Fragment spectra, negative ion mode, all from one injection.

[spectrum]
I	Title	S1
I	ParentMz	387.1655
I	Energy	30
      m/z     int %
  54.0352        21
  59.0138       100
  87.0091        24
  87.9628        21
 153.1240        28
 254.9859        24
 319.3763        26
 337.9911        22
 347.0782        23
The ion is C18H27O9-. This scan alone may not settle the call. The spectrum may be mixed. tR 400 s.

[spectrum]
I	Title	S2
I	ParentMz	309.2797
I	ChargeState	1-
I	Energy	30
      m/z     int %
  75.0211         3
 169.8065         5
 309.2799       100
Best ion formula, uncertain: C20H37O2-. This scan alone may not settle the call. tR 400 s.

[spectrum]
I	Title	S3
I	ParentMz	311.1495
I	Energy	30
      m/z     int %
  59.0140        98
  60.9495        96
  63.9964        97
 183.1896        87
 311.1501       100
Best ion formula, uncertain: C16H23O6-. Another ion of the same compound would help confirm this. (p = 0.90) The spectrum may be mixed. tR 398 s.
Fragment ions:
m/z 59.0140 C2H3O2-
m/z 63.9964 C4O-•
m/z 311.1501 C16H23O6- (precursor)

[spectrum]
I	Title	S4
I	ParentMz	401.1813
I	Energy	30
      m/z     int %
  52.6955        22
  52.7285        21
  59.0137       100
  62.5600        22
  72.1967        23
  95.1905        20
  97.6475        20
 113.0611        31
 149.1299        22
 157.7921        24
Best ion formula, uncertain: C19H29O9-. Much of the strong signal is not assigned to this ion. The spectrum may be mixed. tR 398 s.

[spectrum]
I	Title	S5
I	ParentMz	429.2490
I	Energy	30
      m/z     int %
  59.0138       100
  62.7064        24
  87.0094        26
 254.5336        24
Best ion formula, uncertain: C22H37O8-. (p = 0.62) The spectrum may be mixed. tR 397 s.
Fragment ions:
m/z 59.0138 C2H3O2-
m/z 87.0094 C3H3O3-

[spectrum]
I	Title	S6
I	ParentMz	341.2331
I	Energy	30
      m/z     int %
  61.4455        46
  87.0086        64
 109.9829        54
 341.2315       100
The ion is C19H33O5-. This scan alone may not settle the call. The spectrum may be mixed. tR 398 s.

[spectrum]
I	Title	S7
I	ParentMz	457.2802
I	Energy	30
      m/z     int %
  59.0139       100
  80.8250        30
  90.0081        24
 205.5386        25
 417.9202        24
Best ion formula, uncertain: C24H41O8-. This scan alone may not settle the call. Much of the strong signal is not assigned to this ion. The spectrum may be mixed. tR 400 s.

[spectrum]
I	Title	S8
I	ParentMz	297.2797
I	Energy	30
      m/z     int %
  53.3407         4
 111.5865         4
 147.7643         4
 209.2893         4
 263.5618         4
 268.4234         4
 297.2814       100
Best ion formula, uncertain: C19H37O2-. This scan alone may not settle the call. The spectrum may be mixed. tR 399 s.

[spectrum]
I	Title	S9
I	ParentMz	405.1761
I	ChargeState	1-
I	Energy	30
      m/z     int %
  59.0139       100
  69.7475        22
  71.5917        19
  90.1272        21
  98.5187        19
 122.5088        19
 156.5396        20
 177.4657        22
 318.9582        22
Best ion formula, uncertain: C18H29O10-. Much of the strong signal is not assigned to this ion. The spectrum may be mixed. tR 400 s.

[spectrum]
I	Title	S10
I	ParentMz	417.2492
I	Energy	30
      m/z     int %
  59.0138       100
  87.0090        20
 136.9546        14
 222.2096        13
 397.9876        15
Best ion formula, uncertain: C21H37O8-. (p = 0.64) The spectrum may be mixed. tR 397 s.
Fragment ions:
m/z 59.0138 C2H3O2-
m/z 87.0090 C3H3O3-

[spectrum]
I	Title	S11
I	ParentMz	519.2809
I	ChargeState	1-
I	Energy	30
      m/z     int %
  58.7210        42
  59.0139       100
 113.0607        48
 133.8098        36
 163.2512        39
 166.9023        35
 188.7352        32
Best ion formula, uncertain: C25H43O11-. Another ion of the same compound would help confirm this. Much of the strong signal is not assigned to this ion. tR 398 s.

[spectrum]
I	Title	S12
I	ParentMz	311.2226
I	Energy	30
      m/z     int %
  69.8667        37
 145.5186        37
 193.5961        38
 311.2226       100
The ion is C18H31O4-. This scan alone may not settle the call. The spectrum may be mixed. tR 402 s.

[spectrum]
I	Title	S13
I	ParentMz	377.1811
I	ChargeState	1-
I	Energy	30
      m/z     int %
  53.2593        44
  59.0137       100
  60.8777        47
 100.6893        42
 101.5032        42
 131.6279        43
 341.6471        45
The ion is C17H29O9-. This scan alone may not settle the call. Much of the strong signal is not assigned to this ion. The spectrum may be mixed. tR 402 s.

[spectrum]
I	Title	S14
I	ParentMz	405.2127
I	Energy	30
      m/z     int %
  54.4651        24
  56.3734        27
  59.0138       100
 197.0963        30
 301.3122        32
Best ion formula, uncertain: C19H33O9-. This scan alone may not settle the call. (p = 0.88) The spectrum may be mixed. tR 398 s.
Fragment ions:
m/z 59.0138 C2H3O2-
m/z 197.0963 C14H13O-

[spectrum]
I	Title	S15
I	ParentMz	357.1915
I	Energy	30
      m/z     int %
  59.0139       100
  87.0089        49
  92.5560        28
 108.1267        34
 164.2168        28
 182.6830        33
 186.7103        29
Best ion formula, uncertain: C18H29O7-. Much of the strong signal is not assigned to this ion. The spectrum may be mixed. tR 399 s.

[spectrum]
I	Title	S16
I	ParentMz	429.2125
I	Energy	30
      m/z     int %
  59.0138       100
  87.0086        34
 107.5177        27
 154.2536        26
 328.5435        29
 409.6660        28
Best ion formula, uncertain: C21H33O9-. (p = 0.83) The spectrum may be mixed. tR 400 s.
Fragment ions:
m/z 59.0138 C2H3O2-
m/z 87.0086 C3H3O3-

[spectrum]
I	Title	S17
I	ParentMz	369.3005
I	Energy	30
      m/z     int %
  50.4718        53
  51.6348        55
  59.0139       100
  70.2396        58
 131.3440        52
The ion is C22H41O4-. This scan alone may not settle the call. The spectrum may be mixed. tR 398 s.

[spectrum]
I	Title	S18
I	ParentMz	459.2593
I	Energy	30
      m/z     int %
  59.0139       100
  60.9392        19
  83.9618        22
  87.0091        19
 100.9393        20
Best ion formula, uncertain: C23H39O9-. (p = 0.64) The spectrum may be mixed. tR 402 s.
Fragment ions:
m/z 59.0139 C2H3O2-
m/z 87.0091 C3H3O3-

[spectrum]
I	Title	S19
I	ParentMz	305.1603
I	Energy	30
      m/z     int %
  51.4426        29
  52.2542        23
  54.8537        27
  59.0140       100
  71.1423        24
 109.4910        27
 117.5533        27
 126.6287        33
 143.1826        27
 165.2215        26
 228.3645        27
The ion is C14H25O7-. This scan alone may not settle the call. Much of the strong signal is not assigned to this ion. tR 397 s.

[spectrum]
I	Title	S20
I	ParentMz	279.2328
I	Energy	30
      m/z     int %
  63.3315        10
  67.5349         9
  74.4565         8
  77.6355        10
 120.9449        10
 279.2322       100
Best ion formula, uncertain: C18H31O2-. Another ion of the same compound would help confirm this. tR 398 s.

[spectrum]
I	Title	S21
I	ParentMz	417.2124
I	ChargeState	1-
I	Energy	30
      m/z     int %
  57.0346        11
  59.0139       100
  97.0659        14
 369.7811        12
Best ion formula, uncertain: C20H33O9-. This scan alone may not settle the call. (p = 0.89). tR 401 s.
Fragment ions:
m/z 57.0346 C3H5O-
m/z 59.0139 C2H3O2-
m/z 97.0659 C6H9O-

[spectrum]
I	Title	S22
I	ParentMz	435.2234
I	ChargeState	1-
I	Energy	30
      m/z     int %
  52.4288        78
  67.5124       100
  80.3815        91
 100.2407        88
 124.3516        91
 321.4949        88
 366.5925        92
The ion is C20H35O10-. This scan alone may not settle the call. Much of the strong signal is not assigned to this ion. tR 398 s.

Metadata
Sample origin: Caenorhabditis elegans
Mass spectrometer: Thermo Orbitrap ID-X Tribrid
Run details: time: day 1 adult; genotype: wild type; medium: NGM plates with OP50, 51 mM NaCl; material: whole worms (day 1 adults); method: negative mode lipidomics, C18; chromatography: Reversed phase; Thermo Accucore Vanquish C18+ UHPLC (100 x 2.1mm, 1.5um)
Title: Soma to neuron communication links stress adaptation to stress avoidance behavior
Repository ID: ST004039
